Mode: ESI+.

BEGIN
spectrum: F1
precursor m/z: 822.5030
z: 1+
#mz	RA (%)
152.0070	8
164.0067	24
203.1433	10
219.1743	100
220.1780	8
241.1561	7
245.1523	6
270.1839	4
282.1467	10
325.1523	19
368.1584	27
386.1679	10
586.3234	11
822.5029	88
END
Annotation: C48H69N3NaO7+; most likely C48H69N3O7 as [M+Na]+. No structure assigned. tR 269 s.
Possible structures for C48H69N3O7 [M+Na]+ (probability): CC(C)(C)c1cc(Cn2c(=O)n(Cc3cc(C(C)(C)C)c(O)c(C(C)(C)C)c3)c(=O)n(Cc3cc(C(C)(C)C)c(O)c(C(C)(C)CO)c3)c2=O)cc(C(C)(C)C)c1O (in silico) 7%; CC(C)(C)c1cc(Cn2c(=O)n(Cc3cc(C(C)(C)C)c(O)c(C(C)(C)C)c3)c(=O)n(C(O)c3cc(C(C)(C)C)c(O)c(C(C)(C)C)c3)c2=O)cc(C(C)(C)C)c1O (in silico) 4%; CC(C)(C)c1cc(Cn2c(=O)n(Cc3cc(C(C)(C)C)c(O)c(C(C)(C)C)c3)c(=O)n(Cc3cc(C(C)(C)C)c(O)c(C(C)(C)C)c3O)c2=O)cc(C(C)(C)C)c1O (in silico) 4%; something else 85%
Peak formulas, by exact mass: 822.5029: C48H69N3NaO7+ (precursor); 386.1679: C27H20N3+; 368.1584: C18H23N3NaO4+; 325.1523: C17H22N2NaO3+; 270.1839: C16H25NNaO+; 245.1523: C14H22NaO2+; 219.1743: C15H23O+; 203.1433: C14H19O+; 164.0067: C4H3N3NaO3+; 152.0070: C3H3N3NaO3+

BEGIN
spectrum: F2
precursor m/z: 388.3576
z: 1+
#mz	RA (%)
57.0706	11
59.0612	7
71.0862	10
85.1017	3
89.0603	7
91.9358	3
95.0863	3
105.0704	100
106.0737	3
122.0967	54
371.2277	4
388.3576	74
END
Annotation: Tentatively N-(2-phenylethyl)octadecanamide, CCCCCCCCCCCCCCCCCC(=O)NCCc1ccccc1 or a related isomer (C26H45NO, [M+H]+). This structure is predicted, not taken from a compound database. Likely class: Fatty Acyls. tR 271 s.
Possible structures for C26H45NO [M+H]+ (probability): N-(2-phenylethyl)octadecanamide, CCCCCCCCCCCCCCCCCC(=O)NCCc1ccccc1 (in silico) 67%; something else 33%
Peak formulas, by exact mass: 388.3576: C26H46NO+ (precursor); 122.0967: C8H12N+; 105.0704: C8H9+; 71.0862: C5H11+; 57.0706: C4H9+

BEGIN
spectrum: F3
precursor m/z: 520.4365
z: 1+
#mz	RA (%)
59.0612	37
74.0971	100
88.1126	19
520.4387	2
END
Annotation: By mass alone: 88.1126 C5H14N+, 74.0971 C4H12N+, 59.0612 C2H7N2+. Formula: undetermined. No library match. tR 271 s.

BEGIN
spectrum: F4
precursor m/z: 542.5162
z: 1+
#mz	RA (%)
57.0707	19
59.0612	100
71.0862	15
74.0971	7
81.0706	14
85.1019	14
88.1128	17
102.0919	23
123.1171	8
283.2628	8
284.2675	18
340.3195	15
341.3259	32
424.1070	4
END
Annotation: By mass alone: 123.1171 C9H15+, 102.0919 C5H12NO+, 88.1128 C5H14N+, 85.1019 C6H13+, 81.0706 C6H9+, 74.0971 C4H12N+, 71.0862 C5H11+, 59.0612 C2H7N2+, 57.0707 C4H9+. Formula: undetermined. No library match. tR 272 s.

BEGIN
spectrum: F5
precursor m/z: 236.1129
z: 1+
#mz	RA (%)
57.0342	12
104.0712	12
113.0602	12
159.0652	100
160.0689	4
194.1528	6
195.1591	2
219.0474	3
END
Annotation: Likely triacetin, CC(=O)OCC(COC(C)=O)OC(C)=O or a close isomer (C9H14O6, [M+NH4]+). tR 275 s.
Possible structures for C9H14O6 [M+NH4]+ (probability): triacetin, CC(=O)OCC(COC(C)=O)OC(C)=O 42%; 1,1-diacetyloxypropan-2-yl acetate, CC(=O)OC(C)C(OC(C)=O)OC(C)=O 4%; something else 54%
Peak formulas, by exact mass: 159.0652: C7H11O4+; 113.0602: C6H9O2+; 57.0342: C3H5O+

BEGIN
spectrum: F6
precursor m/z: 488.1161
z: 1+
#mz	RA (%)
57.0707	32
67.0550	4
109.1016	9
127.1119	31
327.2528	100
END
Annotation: By mass alone: 109.1016 C8H13+, 57.0707 C4H9+. Formula: undetermined. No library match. tR 278 s.

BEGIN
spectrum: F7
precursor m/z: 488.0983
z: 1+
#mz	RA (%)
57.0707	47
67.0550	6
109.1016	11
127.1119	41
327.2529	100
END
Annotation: By mass alone: 109.1016 C8H13+, 67.0550 C5H7+, 57.0707 C4H9+. Formula: undetermined. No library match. tR 281 s.

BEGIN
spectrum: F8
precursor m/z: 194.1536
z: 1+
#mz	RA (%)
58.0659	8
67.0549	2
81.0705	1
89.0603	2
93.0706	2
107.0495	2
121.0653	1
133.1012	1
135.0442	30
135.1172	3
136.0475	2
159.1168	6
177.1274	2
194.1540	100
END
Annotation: C12H20NO+; most likely C12H19NO as [M+H]+. No structure assigned. tR 284 s.

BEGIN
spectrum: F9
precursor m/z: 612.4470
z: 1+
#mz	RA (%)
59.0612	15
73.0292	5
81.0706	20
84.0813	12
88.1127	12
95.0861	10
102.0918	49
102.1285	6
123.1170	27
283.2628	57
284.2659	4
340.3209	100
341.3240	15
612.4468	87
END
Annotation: By mass alone: 123.1170 C9H15+, 102.1285 C6H16N+, 102.0918 C5H12NO+, 95.0861 C7H11+, 88.1127 C5H14N+, 84.0813 C5H10N+, 81.0706 C6H9+, 59.0612 C2H7N2+. Formula: undetermined. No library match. tR 291 s.

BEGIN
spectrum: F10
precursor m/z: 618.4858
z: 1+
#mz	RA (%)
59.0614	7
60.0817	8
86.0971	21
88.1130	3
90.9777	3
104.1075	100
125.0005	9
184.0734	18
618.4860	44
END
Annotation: Likely the lipid LPC O-26:2 (C34H68NO6P, [M+H]+). tR 293 s.
Peak formulas, by exact mass: 618.4860: C34H69NO6P+ (precursor); 184.0734: C5H15NO4P+; 125.0005: C2H6O4P+; 104.1075: C5H14NO+; 86.0971: C5H12N+; 60.0817: C3H10N+

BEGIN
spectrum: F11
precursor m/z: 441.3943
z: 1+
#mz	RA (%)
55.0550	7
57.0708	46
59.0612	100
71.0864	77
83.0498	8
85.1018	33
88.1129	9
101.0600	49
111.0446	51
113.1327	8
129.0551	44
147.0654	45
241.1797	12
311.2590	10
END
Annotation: C27H53O4+; most likely C27H52O4 as [M+H]+. No structure assigned. Likely class: Fatty Acyls. tR 294 s.
Possible structures for C27H52O4 [M+H]+ (probability): CCCCCCCCCCCCCOC(=O)CCCCC(=O)OCCCCCCCC (in silico) 14%; something else 86%
Peak formulas, by exact mass: 311.2590: C19H35O3+; 241.1797: C14H25O3+; 147.0654: C6H11O4+; 129.0551: C6H9O3+; 113.1327: C8H17+; 111.0446: C6H7O2+; 101.0600: C5H9O2+; 85.1018: C6H13+; 83.0498: C5H7O+; 71.0864: C5H11+; 57.0708: C4H9+; 55.0550: C4H7+

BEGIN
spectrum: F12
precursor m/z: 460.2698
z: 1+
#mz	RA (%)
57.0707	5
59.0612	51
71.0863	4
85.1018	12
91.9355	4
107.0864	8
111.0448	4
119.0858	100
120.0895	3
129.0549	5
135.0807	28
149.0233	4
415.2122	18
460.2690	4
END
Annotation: Neutral losses: C2H7N to 415.2122. By mass alone: 119.0858 C9H11+, 107.0864 C8H11+, 85.1018 C6H13+, 59.0612 C2H7N2+, 57.0707 C4H9+. Formula: undetermined. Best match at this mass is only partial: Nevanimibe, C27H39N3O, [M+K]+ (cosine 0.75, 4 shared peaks). tR 295 s.

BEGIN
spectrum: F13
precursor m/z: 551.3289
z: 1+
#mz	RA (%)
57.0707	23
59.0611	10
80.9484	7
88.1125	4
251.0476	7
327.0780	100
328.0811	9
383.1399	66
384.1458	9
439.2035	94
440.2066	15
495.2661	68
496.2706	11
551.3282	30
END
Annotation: Tentatively bis(2,4-ditert-butylphenyl) phenyl phosphate, CC(C)(C)c1ccc(OP(=O)(Oc2ccccc2)Oc2ccc(C(C)(C)C)cc2C(C)(C)C)c(C(C)(C)C)c1 (C34H47O4P, [M+H]+). Likely class: Organic phosphoric acids and derivatives. tR 301 s.
Possible structures for C34H47O4P [M+H]+ (probability): bis(2,4-ditert-butylphenyl) phenyl phosphate, CC(C)(C)c1ccc(OP(=O)(Oc2ccccc2)Oc2ccc(C(C)(C)C)cc2C(C)(C)C)c(C(C)(C)C)c1 69%; something else 31%
Peak formulas, by exact mass: 551.3282: C34H48O4P+ (precursor); 495.2661: C30H40O4P+; 439.2035: C26H32O4P+; 327.0780: C18H16O4P+; 251.0476: C12H12O4P+; 57.0707: C4H9+

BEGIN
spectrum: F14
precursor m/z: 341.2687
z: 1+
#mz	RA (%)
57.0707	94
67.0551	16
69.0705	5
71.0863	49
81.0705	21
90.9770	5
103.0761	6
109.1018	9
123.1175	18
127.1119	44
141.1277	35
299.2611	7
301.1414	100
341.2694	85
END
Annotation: Ion formula C20H37O4+; adduct and structure open. Possibly formed in the source. tR 312 s.
Peak formulas, by exact mass: 341.2694: C20H37O4+ (precursor); 141.1277: C9H17O+; 127.1119: C8H15O+; 123.1175: C9H15+; 109.1018: C8H13+; 103.0761: C5H11O2+; 81.0705: C6H9+; 71.0863: C5H11+; 69.0705: C5H9+; 67.0551: C5H7+; 57.0707: C4H9+

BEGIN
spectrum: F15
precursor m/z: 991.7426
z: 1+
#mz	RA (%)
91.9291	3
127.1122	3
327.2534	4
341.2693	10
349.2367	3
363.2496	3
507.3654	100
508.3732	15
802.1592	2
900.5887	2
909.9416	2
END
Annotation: Best ion formula, uncertain: C56H104NaO12+. tR 314 s.

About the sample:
Species: Homo sapiens
Extract: chloroform/methanol (2:1)
Material: plasma
Dataset: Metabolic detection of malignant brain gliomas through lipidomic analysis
